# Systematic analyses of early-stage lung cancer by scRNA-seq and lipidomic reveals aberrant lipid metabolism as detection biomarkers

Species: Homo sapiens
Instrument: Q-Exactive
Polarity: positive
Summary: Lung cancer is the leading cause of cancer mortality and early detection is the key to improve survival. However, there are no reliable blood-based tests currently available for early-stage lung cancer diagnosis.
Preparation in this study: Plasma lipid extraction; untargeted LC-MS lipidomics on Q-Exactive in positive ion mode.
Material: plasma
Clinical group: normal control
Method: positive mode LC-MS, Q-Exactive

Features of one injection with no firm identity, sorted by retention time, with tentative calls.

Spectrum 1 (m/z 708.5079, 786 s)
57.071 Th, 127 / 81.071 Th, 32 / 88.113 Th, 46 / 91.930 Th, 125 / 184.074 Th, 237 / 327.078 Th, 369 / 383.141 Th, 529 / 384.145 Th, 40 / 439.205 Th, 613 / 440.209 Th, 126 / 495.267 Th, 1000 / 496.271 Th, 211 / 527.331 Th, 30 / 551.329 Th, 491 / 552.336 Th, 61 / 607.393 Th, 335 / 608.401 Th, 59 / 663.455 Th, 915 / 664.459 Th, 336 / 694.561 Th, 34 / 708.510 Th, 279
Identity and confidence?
Precursor loses C2H7N to 663.455. By mass alone: 57.071 C4H9+.

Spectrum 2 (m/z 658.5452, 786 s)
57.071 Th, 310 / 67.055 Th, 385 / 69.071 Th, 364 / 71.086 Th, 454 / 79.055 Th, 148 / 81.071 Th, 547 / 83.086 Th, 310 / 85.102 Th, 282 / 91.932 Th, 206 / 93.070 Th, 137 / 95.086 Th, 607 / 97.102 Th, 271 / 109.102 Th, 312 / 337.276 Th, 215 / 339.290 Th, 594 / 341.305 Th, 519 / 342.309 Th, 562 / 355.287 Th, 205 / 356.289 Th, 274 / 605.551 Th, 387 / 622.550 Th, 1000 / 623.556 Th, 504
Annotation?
Ion formula C41H72NO5+; adduct and structure open. Class: Glycerolipids. A better scan would help confirm this.
Peaks:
  355.287 C21H39O4+
  341.305 C21H41O3+
  339.290 C21H39O3+
  337.276 C21H37O3+
  109.102 C8H13+
  97.102 C7H13+
  95.086 C7H11+
  93.070 C7H9+
  85.102 C6H13+
  83.086 C6H11+
  81.071 C6H9+
  79.055 C6H7+
  71.086 C5H11+
  69.071 C5H9+
  67.055 C5H7+
  57.071 C4H9+

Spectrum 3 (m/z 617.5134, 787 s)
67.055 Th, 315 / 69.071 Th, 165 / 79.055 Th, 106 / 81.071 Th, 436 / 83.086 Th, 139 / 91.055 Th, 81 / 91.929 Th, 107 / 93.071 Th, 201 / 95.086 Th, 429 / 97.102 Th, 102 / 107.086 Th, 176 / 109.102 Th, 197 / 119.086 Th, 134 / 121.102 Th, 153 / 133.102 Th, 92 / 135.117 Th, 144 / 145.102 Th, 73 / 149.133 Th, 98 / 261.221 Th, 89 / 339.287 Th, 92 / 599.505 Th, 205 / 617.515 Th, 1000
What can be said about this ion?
Tentative composition C39H69O5+.
Peaks:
  617.515 precursor
  599.505 C39H67O4+ (H2O lost)
  261.221 C18H29O+
  149.133 C11H17+
  145.102 C11H13+
  135.117 C10H15+
  133.102 C10H13+
  121.102 C9H13+
  119.086 C9H11+
  109.102 C8H13+
  107.086 C8H11+
  97.102 C7H13+
  95.086 C7H11+
  93.071 C7H9+
  91.055 C7H7+
  83.086 C6H11+
  81.071 C6H9+
  79.055 C6H7+
  69.071 C5H9+
  67.055 C5H7+

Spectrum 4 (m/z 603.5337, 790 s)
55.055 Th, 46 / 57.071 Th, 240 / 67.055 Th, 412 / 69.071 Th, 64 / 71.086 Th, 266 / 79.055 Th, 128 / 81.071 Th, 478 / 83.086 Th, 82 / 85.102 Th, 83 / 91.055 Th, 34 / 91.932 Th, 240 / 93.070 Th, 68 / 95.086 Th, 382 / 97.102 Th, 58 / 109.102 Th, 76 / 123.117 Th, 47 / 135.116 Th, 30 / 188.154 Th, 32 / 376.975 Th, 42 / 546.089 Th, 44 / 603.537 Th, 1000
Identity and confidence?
Tentative composition C39H71O4+.
Peaks:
  603.537 precursor
  135.116 C10H15+
  123.117 C9H15+
  109.102 C8H13+
  97.102 C7H13+
  95.086 C7H11+
  93.070 C7H9+
  91.055 C7H7+
  85.102 C6H13+
  83.086 C6H11+
  81.071 C6H9+
  79.055 C6H7+
  71.086 C5H11+
  69.071 C5H9+
  67.055 C5H7+
  57.071 C4H9+
  55.055 C4H7+

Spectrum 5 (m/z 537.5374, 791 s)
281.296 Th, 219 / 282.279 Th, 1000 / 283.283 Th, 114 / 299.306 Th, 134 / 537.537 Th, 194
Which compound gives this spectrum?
Tentatively N-[2-(hexadecanoylamino)ethyl]hexadecanamide, CCCCCCCCCCCCCCCC(=O)NCCNC(=O)CCCCCCCCCCCCCCC or a related isomer (C34H68N2O2, [M+H]+).
Peaks:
  537.537 precursor
  299.306 C18H39N2O+
  282.279 C18H36NO+
  281.296 C18H37N2+
Candidates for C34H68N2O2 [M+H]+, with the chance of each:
  N-[2-(hexadecanoylamino)ethyl]hexadecanamide, CCCCCCCCCCCCCCCC(=O)NCCNC(=O)CCCCCCCCCCCCCCC (68%)
  something else (32%)

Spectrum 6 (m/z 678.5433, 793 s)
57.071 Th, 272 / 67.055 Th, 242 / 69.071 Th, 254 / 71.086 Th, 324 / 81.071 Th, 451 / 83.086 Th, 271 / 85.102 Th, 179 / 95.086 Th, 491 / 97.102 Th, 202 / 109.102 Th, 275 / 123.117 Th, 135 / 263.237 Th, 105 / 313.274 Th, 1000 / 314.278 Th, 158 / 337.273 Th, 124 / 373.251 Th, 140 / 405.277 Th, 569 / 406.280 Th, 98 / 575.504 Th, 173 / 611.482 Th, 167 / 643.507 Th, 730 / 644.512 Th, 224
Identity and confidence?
Precursor loses H2O + NH3 to 643.507. By mass alone: 109.102 C8H13+, 97.102 C7H13+, 95.086 C7H11+, 85.102 C6H13+, 83.086 C6H11+, 81.071 C6H9+, 71.086 C5H11+, 69.071 C5H9+, 67.055 C5H7+, 57.071 C4H9+.

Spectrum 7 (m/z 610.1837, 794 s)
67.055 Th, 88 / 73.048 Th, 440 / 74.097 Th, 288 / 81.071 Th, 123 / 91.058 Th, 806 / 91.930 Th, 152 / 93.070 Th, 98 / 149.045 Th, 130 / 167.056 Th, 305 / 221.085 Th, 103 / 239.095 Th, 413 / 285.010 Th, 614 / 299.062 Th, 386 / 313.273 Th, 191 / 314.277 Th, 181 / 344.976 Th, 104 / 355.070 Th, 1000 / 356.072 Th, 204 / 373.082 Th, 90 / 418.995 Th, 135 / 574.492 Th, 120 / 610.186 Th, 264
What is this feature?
Likely siloxane background ion.

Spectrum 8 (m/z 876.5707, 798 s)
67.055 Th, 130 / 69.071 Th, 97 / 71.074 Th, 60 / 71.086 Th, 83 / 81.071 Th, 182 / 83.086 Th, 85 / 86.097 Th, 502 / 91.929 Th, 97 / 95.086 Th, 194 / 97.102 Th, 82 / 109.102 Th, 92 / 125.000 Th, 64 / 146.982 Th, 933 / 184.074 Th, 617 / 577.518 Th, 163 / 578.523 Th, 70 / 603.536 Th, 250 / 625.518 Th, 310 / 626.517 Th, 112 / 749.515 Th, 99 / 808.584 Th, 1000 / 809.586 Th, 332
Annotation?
By mass alone: 97.102 C7H13+, 95.086 C7H11+, 86.097 C5H12N+, 83.086 C6H11+, 81.071 C6H9+, 71.086 C5H11+, 69.071 C5H9+, 67.055 C5H7+.

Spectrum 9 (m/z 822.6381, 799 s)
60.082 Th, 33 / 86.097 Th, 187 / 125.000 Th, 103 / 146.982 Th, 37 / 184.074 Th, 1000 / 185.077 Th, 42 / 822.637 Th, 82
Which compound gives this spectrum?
Likely the lipid PC O-40:5 (C48H88NO7P, [M+H]+).
Peaks:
  822.637 precursor
  184.074 C5H15NO4P+
  125.000 C2H6O4P+
  86.097 C5H12N+

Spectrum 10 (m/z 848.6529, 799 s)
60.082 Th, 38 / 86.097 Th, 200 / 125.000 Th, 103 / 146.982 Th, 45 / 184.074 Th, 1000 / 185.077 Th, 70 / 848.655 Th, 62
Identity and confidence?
Ion C50H91NO7P+, likely [M+H]+ of C50H90NO7P; structure open.
Peaks:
  848.655 precursor
  184.074 C5H15NO4P+
  125.000 C2H6O4P+
  86.097 C5H12N+

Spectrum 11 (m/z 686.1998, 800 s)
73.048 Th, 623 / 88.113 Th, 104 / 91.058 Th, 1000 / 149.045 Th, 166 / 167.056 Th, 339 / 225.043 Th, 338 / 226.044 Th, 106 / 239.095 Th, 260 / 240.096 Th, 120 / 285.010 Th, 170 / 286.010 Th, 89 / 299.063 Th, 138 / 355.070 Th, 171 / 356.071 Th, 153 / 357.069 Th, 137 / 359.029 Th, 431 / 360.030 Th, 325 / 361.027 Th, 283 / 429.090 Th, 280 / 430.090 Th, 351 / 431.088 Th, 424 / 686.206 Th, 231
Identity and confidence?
Likely siloxane background ion.

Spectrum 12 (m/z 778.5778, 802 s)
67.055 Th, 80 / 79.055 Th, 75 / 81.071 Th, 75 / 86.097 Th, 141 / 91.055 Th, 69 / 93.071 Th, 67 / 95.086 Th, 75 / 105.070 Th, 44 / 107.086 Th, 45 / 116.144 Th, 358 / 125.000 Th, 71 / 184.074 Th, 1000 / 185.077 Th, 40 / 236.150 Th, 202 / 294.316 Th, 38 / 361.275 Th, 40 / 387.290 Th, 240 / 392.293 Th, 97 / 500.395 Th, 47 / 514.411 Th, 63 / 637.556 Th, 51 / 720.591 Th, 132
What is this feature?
Ion formula C45H81NO7P+; adduct and structure open. Class: Glycerophospholipids. A better scan would help confirm this.
Peaks:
  392.293 C20H43NO4P+
  387.290 C25H39O3+
  184.074 C5H15NO4P+
  125.000 C2H6O4P+
  116.144 C7H18N+
  107.086 C8H11+
  105.070 C8H9+
  95.086 C7H11+
  93.071 C7H9+
  91.055 C7H7+
  86.097 C5H12N+
  81.071 C6H9+
  79.055 C6H7+
  67.055 C5H7+

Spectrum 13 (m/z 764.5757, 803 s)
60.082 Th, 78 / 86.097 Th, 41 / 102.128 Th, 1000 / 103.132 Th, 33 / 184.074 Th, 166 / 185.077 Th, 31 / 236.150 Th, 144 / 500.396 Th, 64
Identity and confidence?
By mass alone: 102.128 C6H16N+, 60.082 C3H10N+.

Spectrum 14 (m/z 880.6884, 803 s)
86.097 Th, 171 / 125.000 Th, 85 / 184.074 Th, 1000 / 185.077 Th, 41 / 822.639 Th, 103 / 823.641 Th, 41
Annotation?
Ion C51H95NO8P+, likely [M+H]+ of C51H94NO8P; structure open. A better scan would help confirm this.
Peaks:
  822.639 C48H89NO7P+ (C3H6O lost)
  184.074 C5H15NO4P+
  125.000 C2H6O4P+
  86.097 C5H12N+

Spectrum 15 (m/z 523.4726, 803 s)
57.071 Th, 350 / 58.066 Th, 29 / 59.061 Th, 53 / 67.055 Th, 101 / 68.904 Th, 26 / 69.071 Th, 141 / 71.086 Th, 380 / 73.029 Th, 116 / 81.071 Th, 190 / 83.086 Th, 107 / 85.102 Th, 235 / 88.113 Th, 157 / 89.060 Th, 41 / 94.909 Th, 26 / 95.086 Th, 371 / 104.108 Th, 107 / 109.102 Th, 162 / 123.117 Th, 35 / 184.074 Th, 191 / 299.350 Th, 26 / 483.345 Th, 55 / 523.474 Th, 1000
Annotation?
By mass alone: 104.108 C5H14NO+, 95.086 C7H11+, 89.060 C4H9O2+, 88.113 C5H14N+, 85.102 C6H13+, 83.086 C6H11+, 81.071 C6H9+, 73.029 C3H5O2+, 71.086 C5H11+, 69.071 C5H9+, 67.055 C5H7+, 59.061 C2H7N2+, 58.066 C3H8N+, 57.071 C4H9+. Possible markers: 104.108 (choline).

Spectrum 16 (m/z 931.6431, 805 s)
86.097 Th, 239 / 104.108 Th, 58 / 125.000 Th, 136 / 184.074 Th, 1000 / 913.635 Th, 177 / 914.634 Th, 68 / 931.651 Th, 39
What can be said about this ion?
Precursor loses H2O to 913.635. By mass alone: 104.108 C5H14NO+, 86.097 C5H12N+.

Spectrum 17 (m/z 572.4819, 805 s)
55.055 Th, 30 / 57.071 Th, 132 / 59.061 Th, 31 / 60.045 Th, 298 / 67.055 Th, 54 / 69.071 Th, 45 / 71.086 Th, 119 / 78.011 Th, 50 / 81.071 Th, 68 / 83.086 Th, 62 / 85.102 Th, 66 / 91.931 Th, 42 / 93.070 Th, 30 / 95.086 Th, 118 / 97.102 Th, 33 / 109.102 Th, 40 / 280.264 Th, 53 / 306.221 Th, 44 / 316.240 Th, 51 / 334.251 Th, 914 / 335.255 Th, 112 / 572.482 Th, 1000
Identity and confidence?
Tentative composition C35H67KNO2+. Another ion of the same compound would help confirm this.
Peaks:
  572.482 precursor
  334.251 C19H37KNO+
  316.240 C19H35KN+
  306.221 C17H33KNO+
  280.264 C18H34NO+
  109.102 C8H13+
  95.086 C7H11+
  85.102 C6H13+
  83.086 C6H11+
  81.071 C6H9+
  71.086 C5H11+
  69.071 C5H9+
  67.055 C5H7+
  60.045 C2H6NO+
  57.071 C4H9+

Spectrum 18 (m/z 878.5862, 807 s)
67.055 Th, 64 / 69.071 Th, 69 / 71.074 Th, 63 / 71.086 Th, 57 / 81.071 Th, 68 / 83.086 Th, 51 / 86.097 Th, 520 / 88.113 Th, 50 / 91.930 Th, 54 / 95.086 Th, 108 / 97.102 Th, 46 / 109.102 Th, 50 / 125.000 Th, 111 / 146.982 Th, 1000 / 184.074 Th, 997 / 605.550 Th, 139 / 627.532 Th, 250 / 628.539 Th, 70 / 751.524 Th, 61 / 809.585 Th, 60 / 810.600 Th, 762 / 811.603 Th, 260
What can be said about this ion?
Tentative composition C47H86NNaO10P+. Another ion of the same compound would help confirm this.
Peaks:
  146.982 C2H5NaO4P+
  109.102 C8H13+
  97.102 C7H13+
  95.086 C7H11+
  88.113 C5H14N+
  86.097 C5H12N+
  83.086 C6H11+
  81.071 C6H9+
  71.086 C5H11+
  69.071 C5H9+
  67.055 C5H7+

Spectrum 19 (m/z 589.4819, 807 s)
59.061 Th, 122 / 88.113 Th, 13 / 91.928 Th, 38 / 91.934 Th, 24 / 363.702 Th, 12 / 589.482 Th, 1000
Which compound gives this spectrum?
Ion formula C35H66NaO5+; adduct and structure open. Another ion of the same compound would help confirm this.

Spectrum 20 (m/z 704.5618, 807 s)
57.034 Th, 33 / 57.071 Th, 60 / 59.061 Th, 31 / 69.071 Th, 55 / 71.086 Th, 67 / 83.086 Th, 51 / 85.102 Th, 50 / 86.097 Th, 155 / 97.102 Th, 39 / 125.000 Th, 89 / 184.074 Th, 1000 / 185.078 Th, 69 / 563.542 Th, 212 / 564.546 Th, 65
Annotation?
Tentative composition C39H79NO7P+. Class: Glycerophospholipids.
Peaks:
  563.542 C37H71O3+
  184.074 C5H15NO4P+
  125.000 C2H6O4P+
  86.097 C5H12N+
  85.102 C6H13+
  83.086 C6H11+
  71.086 C5H11+
  69.071 C5H9+
  57.071 C4H9+

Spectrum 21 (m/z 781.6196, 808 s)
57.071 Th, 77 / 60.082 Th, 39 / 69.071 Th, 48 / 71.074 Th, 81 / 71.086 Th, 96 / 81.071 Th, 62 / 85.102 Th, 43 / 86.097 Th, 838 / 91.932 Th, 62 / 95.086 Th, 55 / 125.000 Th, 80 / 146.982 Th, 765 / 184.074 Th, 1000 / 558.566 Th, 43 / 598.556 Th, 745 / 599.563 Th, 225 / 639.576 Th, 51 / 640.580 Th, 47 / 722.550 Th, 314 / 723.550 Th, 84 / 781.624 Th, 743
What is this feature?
Tentative composition C43H87N2NaO6P+.
Peaks:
  781.624 precursor
  723.550 C39H77N2NaO6P+ (C4H10 lost)
  722.550 C40H78NNaO6P+ (C3H9N lost)
  95.086 C7H11+
  86.097 C5H12N+
  85.102 C6H13+
  81.071 C6H9+
  71.086 C5H11+
  69.071 C5H9+
  57.071 C4H9+

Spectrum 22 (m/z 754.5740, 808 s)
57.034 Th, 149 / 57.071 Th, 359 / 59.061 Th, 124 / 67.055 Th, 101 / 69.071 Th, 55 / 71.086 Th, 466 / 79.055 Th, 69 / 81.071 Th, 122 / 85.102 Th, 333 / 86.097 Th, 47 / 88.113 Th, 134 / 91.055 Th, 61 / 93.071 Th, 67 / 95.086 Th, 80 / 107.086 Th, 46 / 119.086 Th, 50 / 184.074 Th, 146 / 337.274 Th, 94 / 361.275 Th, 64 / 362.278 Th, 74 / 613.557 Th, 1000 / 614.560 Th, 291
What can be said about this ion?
Tentative composition C43H81NO7P+.
Peaks:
  613.557 C41H73O3+
  361.275 C23H37O3+
  337.274 C21H37O3+
  184.074 C5H15NO4P+
  119.086 C9H11+
  107.086 C8H11+
  95.086 C7H11+
  93.071 C7H9+
  91.055 C7H7+
  88.113 C5H14N+
  86.097 C5H12N+
  85.102 C6H13+
  81.071 C6H9+
  79.055 C6H7+
  71.086 C5H11+
  69.071 C5H9+
  67.055 C5H7+
  57.071 C4H9+
  57.034 C3H5O+
